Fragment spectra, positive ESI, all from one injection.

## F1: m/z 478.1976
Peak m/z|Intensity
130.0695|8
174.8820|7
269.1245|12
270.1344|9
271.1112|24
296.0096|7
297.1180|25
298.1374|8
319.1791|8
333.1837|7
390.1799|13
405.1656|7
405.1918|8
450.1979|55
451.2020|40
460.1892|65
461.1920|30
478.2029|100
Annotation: Best ion formula, uncertain: C26H28N3O6+. Elutes at 3.8 min.

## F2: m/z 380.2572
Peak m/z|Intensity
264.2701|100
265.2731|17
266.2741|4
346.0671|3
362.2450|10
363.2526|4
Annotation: Probably SPBP 18:1;O2, C18H38NO5P, as [M+H]+. Some main peaks are unassigned, so the spectrum may be mixed. Elutes at 4.0 min.

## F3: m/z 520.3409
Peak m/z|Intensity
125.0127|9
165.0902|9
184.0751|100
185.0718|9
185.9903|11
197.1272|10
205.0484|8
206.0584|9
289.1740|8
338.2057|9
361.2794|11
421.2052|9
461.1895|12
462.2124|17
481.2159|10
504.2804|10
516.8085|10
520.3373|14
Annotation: A weak lead: LPC 18:2, C26H50NO7P, [M+H]+. Confidence 0.58. Elutes at 4.2 min.
Annotated peaks: 184.0751 = C5H15NO4P+ | 205.0484 = C4H14O7P+ | 206.0584 = C7H13NO4P+ | 520.3373 = C26H51NO7P+ (precursor)

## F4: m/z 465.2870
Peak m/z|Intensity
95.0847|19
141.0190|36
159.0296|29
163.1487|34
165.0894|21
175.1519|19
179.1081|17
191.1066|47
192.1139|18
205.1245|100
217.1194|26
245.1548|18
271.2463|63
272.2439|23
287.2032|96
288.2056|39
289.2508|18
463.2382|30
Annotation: Best ion formula, uncertain: C26H41O7+. A better scan would help confirm this. Elutes at 3.9 min.

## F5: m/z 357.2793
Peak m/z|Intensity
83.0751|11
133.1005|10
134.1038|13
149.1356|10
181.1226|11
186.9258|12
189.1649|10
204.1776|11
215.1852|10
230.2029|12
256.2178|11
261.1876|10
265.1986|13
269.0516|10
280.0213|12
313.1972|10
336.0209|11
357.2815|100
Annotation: Best ion formula, uncertain: C24H37O2+. A better scan would help confirm this. Elutes at 4.1 min.

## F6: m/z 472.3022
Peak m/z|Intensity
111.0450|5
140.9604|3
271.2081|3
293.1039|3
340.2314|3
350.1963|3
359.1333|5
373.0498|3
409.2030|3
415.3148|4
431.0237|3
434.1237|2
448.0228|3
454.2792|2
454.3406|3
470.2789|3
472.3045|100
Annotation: Best ion formula, uncertain: C26H43NNaO5+. This ion alone may not settle the call. Elutes at 3.7 min.

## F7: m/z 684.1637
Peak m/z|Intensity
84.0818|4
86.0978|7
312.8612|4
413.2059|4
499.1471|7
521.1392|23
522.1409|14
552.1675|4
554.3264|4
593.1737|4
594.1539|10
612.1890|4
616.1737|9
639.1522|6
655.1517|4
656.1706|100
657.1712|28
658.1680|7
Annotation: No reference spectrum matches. No formula scored well. Precursor loses CO to 656.1706. Low-mass fragments fit 86.0978 C5H12N+. Elutes at 3.9 min.

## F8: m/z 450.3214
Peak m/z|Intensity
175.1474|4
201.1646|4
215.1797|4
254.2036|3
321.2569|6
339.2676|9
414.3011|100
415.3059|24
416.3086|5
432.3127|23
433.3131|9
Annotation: Tentatively glycodeoxycholic acid, CC(CCC(=O)NCC(=O)O)C1CCC2C3CCC4CC(O)CCC4(C)C3CC(O)C12C (C26H43NO5, [M+H]+). Class: Steroids and steroid derivatives. A better scan would help confirm this. Confidence 0.52. Elutes at 3.7 min.
Annotated peaks: 339.2676 = C24H35O+ loss of C2H9NO4 | 414.3011 = C26H40NO3+ loss of 2 H2O | 432.3127 = C26H42NO4+ loss of H2O
Structure candidates for C26H43NO5 [M+H]+, most likely first: glycodeoxycholic acid, CC(CCC(=O)NCC(=O)O)C1CCC2C3CCC4CC(O)CCC4(C)C3CC(O)C12C: 0.52 | Glycohyodeoxycholic acid, CC(CCC(=O)NCC(=O)O)C1CCC2C3CC(O)C4CC(O)CCC4(C)C3CCC12C: 0.09 | something else: 0.39

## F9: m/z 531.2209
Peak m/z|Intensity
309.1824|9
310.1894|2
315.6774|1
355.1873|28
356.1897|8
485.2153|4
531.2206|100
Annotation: Best ion formula, uncertain: C26H36NaO10+. A better scan would help confirm this. Elutes at 3.8 min.

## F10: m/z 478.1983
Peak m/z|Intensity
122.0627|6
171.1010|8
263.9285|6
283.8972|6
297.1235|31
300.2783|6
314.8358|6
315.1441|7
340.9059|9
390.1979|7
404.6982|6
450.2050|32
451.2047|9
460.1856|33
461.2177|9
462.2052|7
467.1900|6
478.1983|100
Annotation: Best ion formula, uncertain: C26H28N3O6+. Elutes at 3.8 min.

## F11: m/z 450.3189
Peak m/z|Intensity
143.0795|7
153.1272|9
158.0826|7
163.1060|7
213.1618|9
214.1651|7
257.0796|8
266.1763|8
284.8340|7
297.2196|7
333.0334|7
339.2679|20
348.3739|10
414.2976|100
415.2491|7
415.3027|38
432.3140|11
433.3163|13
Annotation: Best ion formula, uncertain: C26H44NO5+. Elutes at 3.8 min.

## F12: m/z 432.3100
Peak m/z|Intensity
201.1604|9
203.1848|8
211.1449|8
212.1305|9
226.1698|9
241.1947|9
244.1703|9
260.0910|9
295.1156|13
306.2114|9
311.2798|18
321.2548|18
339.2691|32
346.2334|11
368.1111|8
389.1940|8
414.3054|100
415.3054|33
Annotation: Ion formula C26H42NO4+; adduct and structure open. Elutes at 3.8 min.

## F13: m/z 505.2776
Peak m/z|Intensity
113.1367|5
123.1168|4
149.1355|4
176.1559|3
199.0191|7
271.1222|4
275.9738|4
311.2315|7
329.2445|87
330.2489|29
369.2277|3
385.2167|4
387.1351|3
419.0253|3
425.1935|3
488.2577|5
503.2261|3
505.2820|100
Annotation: Ion C26H42NaO8+, likely [M+Na]+ of C26H42O8; structure open. A better scan would help confirm this. Confidence 0.89. Elutes at 3.8 min.
Annotated peaks: 123.1168 = C9H15+ | 329.2445 = C20H34NaO2+ loss of C6H8O6 | 505.2820 = C26H42NaO8+ (precursor)

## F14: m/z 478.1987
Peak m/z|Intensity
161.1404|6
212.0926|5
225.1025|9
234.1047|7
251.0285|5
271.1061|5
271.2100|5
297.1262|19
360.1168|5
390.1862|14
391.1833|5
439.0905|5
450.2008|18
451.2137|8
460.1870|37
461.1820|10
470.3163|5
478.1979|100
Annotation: Best ion formula, uncertain: C26H28N3O6+. A better scan would help confirm this. Confidence 0.76. Elutes at 3.7 min.
Annotated peaks: 212.0926 = C10H14NO4+ | 225.1025 = C14H13N2O+ | 234.1047 = C15H12N3+ | 271.1061 = C12H17NO6+• | 297.1262 = C17H17N2O3+ loss of C9H11NO3 | 360.1168 = C24H14N3O+ loss of C2H14O5 | 390.1862 = C25H26O4+• | 460.1870 = C26H26N3O5+ loss of H2O | 478.1979 = C26H28N3O6+ (precursor)

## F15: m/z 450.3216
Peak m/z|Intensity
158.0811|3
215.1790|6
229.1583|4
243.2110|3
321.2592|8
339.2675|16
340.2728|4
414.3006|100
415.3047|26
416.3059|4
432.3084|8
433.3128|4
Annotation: Ion C26H44NO5+, likely [M+H]+ of C26H43NO5; structure open. Class: Steroids and steroid derivatives. A better scan would help confirm this. Confidence 0.84. Elutes at 3.8 min.
Annotated peaks: 215.1790 = C16H23+ | 321.2592 = C24H33+ loss of C2H11NO5 | 414.3006 = C26H40NO3+ loss of 2 H2O
Structure candidates for C26H43NO5 [M+H]+, most likely first: glycodeoxycholic acid, CC(CCC(=O)NCC(=O)O)C1CCC2C3CCC4CC(O)CCC4(C)C3CC(O)C12C: 0.24 | Glycohyodeoxycholic acid, CC(CCC(=O)NCC(=O)O)C1CCC2C3CC(O)C4CC(O)CCC4(C)C3CCC12C: 0.10 | something else: 0.66

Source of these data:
Sample origin: Homo sapiens
Instrument: maXis
Title: DrugMetabolism
Tags: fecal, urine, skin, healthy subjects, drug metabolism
